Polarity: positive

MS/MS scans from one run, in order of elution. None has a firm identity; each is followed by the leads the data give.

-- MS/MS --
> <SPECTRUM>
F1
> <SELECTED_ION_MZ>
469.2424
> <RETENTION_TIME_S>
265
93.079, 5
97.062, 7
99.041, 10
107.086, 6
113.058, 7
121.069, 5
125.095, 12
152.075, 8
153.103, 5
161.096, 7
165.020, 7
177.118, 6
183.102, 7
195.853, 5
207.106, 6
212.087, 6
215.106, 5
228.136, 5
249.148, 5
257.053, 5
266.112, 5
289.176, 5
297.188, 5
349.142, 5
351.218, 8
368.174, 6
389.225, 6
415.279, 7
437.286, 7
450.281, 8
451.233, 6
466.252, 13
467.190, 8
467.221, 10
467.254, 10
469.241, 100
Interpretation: Tentative composition C23H34N4NaO5+. This ion alone may not settle the call.

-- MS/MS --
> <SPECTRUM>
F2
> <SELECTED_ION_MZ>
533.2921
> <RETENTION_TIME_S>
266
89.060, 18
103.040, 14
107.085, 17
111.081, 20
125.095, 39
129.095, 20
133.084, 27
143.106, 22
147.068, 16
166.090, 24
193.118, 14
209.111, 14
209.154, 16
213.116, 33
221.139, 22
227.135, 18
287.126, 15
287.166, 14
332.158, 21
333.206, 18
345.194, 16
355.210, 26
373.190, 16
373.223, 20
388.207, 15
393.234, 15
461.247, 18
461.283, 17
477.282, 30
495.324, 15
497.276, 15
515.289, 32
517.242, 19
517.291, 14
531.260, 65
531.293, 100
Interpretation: Tentative composition C24H46NaO11+. This spectrum alone may not be enough to confirm it.

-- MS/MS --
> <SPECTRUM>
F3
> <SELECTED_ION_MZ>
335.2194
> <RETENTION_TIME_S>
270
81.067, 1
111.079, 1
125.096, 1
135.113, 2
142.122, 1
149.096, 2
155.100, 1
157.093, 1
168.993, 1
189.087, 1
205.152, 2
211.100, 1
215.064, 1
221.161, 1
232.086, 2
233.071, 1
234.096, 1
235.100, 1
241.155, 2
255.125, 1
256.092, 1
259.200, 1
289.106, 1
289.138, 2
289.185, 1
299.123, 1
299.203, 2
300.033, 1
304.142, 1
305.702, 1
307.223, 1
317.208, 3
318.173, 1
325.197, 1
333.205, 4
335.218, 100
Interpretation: Tentative composition C18H32NaO4+.

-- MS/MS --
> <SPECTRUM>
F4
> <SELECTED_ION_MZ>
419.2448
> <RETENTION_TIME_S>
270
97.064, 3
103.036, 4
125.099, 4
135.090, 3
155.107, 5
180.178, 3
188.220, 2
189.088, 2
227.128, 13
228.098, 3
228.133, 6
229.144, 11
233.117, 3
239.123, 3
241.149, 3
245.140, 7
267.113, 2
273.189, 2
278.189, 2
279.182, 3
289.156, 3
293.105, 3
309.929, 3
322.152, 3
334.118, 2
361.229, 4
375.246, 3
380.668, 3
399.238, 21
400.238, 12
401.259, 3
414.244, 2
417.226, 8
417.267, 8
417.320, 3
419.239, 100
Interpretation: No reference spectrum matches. Formula: undetermined. Losses from the precursor: HF to 399.238.

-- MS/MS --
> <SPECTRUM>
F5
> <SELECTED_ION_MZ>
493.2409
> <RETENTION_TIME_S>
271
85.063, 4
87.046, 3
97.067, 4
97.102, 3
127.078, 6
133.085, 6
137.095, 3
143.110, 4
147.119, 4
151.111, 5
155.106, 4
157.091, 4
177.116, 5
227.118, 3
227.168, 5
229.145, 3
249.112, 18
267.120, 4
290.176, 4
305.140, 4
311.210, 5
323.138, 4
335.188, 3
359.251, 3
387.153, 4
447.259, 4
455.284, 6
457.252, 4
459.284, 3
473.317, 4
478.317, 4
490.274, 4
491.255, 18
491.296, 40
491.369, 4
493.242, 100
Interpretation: Tentative composition C24H38NaO9+. This ion alone may not settle the call.

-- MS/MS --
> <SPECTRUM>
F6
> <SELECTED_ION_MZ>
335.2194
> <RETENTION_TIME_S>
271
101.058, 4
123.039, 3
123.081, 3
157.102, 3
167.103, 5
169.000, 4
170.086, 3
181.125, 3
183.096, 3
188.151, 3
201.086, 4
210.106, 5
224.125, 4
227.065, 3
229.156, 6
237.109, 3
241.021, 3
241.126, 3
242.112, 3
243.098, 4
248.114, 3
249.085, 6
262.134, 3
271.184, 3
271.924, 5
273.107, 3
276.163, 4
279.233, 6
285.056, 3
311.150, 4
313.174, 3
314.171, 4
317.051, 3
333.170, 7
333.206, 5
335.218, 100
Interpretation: Tentative composition C18H32NaO4+. This scan alone may not settle the call.

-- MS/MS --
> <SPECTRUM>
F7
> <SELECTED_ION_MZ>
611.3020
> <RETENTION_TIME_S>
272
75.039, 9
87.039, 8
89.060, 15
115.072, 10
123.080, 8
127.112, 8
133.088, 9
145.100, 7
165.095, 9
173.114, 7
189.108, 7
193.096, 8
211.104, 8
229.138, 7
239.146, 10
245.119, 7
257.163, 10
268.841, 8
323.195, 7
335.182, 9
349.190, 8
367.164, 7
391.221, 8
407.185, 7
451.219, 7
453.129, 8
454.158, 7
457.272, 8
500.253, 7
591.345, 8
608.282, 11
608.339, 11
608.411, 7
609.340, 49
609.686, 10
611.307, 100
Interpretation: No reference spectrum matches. Formula: undetermined. Small ions: 127.112 C8H15O+, 89.060 C4H9O2+.

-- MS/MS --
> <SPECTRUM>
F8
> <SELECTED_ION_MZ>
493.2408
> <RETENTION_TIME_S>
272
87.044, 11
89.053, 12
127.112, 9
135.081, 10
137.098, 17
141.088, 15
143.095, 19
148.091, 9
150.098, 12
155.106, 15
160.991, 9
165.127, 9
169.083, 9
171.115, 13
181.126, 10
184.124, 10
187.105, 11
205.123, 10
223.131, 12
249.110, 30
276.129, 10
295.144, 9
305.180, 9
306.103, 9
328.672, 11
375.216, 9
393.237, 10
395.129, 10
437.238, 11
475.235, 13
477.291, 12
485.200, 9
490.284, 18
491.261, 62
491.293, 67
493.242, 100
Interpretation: Tentative composition C24H38NaO9+. This ion alone may not settle the call.

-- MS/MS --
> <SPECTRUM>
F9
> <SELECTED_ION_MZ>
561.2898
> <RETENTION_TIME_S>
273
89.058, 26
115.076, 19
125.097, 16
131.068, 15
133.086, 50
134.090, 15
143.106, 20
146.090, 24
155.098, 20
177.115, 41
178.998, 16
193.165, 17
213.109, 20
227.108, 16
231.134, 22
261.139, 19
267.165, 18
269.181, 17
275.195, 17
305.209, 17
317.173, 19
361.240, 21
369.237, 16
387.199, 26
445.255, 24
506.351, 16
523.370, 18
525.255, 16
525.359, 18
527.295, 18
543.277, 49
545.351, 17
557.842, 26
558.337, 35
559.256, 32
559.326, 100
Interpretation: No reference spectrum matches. Formula: undetermined. Losses from the precursor: H2O to 543.277. Small ions: 133.086 C6H13O3+, 115.076 C6H11O2+.

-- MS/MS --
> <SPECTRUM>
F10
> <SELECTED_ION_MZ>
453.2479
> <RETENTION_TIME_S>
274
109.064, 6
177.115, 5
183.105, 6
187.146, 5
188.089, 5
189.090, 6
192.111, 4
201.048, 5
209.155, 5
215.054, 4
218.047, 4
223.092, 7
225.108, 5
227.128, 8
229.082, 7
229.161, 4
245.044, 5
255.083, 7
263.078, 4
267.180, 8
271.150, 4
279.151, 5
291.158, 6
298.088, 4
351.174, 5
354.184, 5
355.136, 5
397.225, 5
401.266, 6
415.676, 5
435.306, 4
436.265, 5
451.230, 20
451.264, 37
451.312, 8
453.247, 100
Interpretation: Tentative composition C24H37O8+. This ion alone may not settle the call.

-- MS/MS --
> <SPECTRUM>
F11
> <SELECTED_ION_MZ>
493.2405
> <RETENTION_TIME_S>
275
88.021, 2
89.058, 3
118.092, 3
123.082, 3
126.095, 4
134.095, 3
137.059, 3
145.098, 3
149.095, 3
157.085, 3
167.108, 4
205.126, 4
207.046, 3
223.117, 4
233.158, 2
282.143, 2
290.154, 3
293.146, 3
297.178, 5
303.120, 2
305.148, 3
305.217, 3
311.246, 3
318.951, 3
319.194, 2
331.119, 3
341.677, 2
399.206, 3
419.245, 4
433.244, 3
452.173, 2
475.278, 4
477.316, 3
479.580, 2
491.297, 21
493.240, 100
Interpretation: Tentative composition C24H38NaO9+. This ion alone may not settle the call.

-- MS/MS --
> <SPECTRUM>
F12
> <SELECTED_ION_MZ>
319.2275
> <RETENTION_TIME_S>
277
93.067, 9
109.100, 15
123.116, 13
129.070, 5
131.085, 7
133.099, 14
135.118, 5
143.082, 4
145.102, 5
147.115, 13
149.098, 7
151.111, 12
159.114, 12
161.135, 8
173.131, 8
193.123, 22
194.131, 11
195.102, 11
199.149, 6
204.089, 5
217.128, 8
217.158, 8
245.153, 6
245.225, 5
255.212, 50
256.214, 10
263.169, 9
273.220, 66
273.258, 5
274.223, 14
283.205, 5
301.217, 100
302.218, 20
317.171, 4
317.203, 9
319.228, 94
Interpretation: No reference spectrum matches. Formula: undetermined. Losses from the precursor: H2O to 301.217, CH2O2 to 273.220, CH2O2 + H2O to 255.212. Small ions: 173.131 C13H17+, 151.111 C10H15O+, 131.085 C10H11+, 123.116 C9H15+.

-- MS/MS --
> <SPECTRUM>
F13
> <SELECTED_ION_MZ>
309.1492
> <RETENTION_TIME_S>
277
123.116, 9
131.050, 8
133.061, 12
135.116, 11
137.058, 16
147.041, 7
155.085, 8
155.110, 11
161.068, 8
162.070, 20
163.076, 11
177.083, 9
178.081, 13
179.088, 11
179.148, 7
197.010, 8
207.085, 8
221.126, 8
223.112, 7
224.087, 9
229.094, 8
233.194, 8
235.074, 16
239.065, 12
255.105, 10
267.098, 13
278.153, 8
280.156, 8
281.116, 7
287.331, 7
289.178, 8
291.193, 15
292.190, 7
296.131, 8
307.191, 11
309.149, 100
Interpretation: Composition C20H21O3+; not identified further. This scan alone may not settle the call.

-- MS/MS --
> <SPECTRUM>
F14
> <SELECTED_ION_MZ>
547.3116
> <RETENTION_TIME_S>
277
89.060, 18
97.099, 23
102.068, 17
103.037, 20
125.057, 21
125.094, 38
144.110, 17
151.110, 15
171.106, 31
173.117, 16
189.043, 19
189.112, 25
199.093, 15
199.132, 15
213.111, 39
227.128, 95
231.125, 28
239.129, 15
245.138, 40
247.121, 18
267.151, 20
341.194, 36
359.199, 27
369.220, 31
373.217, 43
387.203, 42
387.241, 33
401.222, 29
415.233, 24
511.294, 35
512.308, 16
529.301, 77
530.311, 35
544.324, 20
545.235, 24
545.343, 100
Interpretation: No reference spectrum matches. Formula: undetermined. Losses from the precursor: H2O to 529.301. Small ions: 173.117 C9H17O3+.

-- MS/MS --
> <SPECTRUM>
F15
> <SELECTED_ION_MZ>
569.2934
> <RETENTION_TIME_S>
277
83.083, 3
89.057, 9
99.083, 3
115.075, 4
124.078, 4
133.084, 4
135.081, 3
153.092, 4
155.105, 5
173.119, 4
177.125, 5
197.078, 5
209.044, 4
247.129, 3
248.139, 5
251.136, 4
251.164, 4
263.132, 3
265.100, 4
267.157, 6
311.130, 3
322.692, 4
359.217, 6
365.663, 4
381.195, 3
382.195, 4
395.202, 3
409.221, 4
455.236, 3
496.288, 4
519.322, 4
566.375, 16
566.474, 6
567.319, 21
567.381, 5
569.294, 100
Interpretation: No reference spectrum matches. Formula: undetermined. Small ions: 135.081 C9H11O+, 115.075 C6H11O2+.

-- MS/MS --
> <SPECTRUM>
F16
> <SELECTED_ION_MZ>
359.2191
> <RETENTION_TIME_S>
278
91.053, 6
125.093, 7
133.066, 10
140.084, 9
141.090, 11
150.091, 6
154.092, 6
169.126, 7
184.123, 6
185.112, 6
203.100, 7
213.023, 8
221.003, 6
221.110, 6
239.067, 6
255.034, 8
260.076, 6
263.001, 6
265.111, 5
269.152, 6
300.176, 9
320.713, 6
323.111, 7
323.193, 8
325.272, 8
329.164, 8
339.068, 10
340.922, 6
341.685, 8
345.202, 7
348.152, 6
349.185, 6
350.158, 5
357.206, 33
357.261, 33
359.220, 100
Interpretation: Tentative composition C20H32NaO4+.
